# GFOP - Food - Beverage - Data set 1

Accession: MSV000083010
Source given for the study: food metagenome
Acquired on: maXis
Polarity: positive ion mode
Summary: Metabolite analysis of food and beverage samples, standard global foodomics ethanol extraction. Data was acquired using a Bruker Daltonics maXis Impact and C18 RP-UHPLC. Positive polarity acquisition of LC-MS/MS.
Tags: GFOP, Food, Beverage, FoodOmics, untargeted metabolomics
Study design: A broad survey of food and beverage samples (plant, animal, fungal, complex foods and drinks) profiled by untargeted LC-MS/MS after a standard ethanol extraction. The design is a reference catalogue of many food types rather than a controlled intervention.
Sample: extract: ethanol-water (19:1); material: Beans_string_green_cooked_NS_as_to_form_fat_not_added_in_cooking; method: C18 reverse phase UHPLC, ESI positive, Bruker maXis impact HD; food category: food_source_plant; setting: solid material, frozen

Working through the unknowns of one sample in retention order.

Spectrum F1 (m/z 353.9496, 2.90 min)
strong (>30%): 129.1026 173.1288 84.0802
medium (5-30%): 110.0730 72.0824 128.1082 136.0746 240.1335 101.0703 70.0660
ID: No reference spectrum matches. No confident formula. By mass alone: 129.1026 C6H13N2O+.

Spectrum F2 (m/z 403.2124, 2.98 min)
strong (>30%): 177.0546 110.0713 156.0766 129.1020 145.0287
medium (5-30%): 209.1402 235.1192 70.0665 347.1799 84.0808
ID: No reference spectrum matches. Tentative formulas, best first: C16H31N6O4S+ (71% of fragment height). By mass alone: 156.0766 C6H10N3O2+, 129.1020 C6H13N2O+, 110.0713 C5H8N3+, 84.0808 C5H10N+. Often a marker: 110.0713 (histidine immonium); isomers are possible.

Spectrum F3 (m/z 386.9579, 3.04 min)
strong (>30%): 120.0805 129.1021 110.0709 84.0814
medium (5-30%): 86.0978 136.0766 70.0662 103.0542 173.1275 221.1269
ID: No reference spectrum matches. No confident formula. By mass alone: 129.1021 C6H13N2O+, 120.0805 C8H10N+, 110.0709 C5H8N3+, 103.0542 C8H7+. Often a marker: 120.0805 (phenylalanine immonium), 110.0709 (histidine immonium); isomers are possible.

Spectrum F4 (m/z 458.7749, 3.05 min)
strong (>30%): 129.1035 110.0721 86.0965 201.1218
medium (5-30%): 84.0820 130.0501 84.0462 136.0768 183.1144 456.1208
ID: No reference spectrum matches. No confident formula. By mass alone: 130.0501 C5H8NO3+, 86.0965 C5H12N+. Often a marker: 86.0965 (leucine or isoleucine immonium); isomers are possible.

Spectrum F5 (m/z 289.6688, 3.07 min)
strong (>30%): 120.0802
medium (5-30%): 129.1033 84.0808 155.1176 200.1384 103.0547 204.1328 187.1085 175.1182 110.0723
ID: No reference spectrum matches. No confident formula. By mass alone: 84.0808 C5H10N+. Often a marker: 84.0808 (lysine or pipecolate immonium); isomers are possible.

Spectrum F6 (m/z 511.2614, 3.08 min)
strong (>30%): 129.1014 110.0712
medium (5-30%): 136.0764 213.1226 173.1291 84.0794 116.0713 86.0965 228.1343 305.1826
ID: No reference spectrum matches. No confident formula. By mass alone: 173.1291 C8H17N2O2+, 136.0764 C8H10NO+, 110.0712 C5H8N3+, 86.0965 C5H12N+. Often a marker: 136.0764 (tyrosine immonium), 110.0712 (histidine immonium); isomers are possible.

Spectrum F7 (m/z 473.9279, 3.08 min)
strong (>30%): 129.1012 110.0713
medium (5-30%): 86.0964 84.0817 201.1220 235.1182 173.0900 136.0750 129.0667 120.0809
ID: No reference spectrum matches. No confident formula. By mass alone: 120.0809 C8H10N+, 110.0713 C5H8N3+, 86.0964 C5H12N+. Often a marker: 110.0713 (histidine immonium), 86.0964 (leucine or isoleucine immonium); isomers are possible.

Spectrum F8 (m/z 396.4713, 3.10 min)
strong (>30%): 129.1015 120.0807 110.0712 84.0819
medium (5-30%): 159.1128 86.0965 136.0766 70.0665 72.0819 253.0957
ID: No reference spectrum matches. No confident formula. By mass alone: 159.1128 C7H15N2O2+, 120.0807 C8H10N+, 110.0712 C5H8N3+, 86.0965 C5H12N+. Often a marker: 120.0807 (phenylalanine immonium), 110.0712 (histidine immonium), 86.0965 (leucine or isoleucine immonium); isomers are possible.

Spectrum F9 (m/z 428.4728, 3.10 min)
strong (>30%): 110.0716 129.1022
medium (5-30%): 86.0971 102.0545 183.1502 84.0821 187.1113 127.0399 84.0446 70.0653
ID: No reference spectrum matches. No confident formula. By mass alone: 129.1022 C6H13N2O+, 110.0716 C5H8N3+, 84.0446 C4H6NO+, 70.0653 C4H8N+. Often a marker: 110.0716 (histidine immonium); isomers are possible.

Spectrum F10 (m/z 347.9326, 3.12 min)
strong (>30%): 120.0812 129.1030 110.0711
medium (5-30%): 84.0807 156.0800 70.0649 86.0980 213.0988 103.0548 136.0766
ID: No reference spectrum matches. No confident formula. By mass alone: 120.0812 C8H10N+, 110.0711 C5H8N3+, 103.0548 C8H7+, 84.0807 C5H10N+, 70.0649 C4H8N+. Often a marker: 120.0812 (phenylalanine immonium), 110.0711 (histidine immonium), 84.0807 (lysine or pipecolate immonium); isomers are possible.

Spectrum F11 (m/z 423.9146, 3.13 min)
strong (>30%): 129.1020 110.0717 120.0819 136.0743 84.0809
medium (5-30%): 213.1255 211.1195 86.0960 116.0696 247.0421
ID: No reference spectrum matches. No confident formula. By mass alone: 129.1020 C6H13N2O+, 110.0717 C5H8N3+, 86.0960 C5H12N+, 84.0809 C5H10N+. Often a marker: 110.0717 (histidine immonium), 86.0960 (leucine or isoleucine immonium), 84.0809 (lysine or pipecolate immonium); isomers are possible.

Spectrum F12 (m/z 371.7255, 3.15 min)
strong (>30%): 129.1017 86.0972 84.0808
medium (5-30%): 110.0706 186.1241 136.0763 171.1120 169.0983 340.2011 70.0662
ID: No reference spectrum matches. No confident formula. By mass alone: 136.0763 C8H10NO+, 84.0808 C5H10N+. Often a marker: 136.0763 (tyrosine immonium), 84.0808 (lysine or pipecolate immonium); isomers are possible.

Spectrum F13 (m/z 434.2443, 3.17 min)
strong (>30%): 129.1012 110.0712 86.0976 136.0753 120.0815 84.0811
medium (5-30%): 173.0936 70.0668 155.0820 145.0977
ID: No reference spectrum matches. No confident formula. By mass alone: 155.0820 C7H11N2O2+, 145.0977 C6H13N2O2+, 110.0712 C5H8N3+, 84.0811 C5H10N+. Often a marker: 110.0712 (histidine immonium), 84.0811 (lysine or pipecolate immonium); isomers are possible.

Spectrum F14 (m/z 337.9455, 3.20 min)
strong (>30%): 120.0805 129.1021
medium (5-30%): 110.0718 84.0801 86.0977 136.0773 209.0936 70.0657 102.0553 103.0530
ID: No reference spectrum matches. No confident formula. By mass alone: 129.1021 C6H13N2O+, 120.0805 C8H10N+, 110.0718 C5H8N3+, 102.0553 C4H8NO2+, 70.0657 C4H8N+. Often a marker: 120.0805 (phenylalanine immonium), 110.0718 (histidine immonium); isomers are possible.

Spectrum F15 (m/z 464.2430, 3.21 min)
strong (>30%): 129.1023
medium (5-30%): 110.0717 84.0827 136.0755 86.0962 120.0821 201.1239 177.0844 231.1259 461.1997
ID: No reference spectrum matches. No confident formula. By mass alone: 136.0755 C8H10NO+, 129.1023 C6H13N2O+, 110.0717 C5H8N3+, 86.0962 C5H12N+. Often a marker: 136.0755 (tyrosine immonium), 110.0717 (histidine immonium); isomers are possible.
